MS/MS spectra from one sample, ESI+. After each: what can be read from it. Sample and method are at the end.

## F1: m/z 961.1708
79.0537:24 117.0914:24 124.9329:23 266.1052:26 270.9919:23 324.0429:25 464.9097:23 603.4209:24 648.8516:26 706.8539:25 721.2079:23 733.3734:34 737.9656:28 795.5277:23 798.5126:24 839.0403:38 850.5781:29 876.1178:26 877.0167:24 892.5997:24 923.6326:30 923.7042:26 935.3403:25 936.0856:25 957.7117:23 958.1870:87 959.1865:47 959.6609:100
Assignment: Low-mass fragments fit 117.0914 C6H13O2+, 79.0537 C6H7+. Formula: undetermined. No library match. Elutes at 9.3 min.

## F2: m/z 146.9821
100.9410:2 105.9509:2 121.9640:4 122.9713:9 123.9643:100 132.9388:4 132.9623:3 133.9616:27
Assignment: Likely inorganic or metal-containing ion. (p = 0.80). Elutes at 9.5 min.

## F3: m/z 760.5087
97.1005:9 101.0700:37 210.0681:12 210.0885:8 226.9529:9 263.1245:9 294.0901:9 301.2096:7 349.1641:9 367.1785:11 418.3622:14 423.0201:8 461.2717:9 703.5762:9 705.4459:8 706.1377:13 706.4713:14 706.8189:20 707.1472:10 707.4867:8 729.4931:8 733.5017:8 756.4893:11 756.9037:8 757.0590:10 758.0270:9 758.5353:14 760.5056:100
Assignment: Low-mass fragments fit 101.0700 C4H9N2O+, 97.1005 C7H13+. Formula: undetermined. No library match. Elutes at 10.0 min.
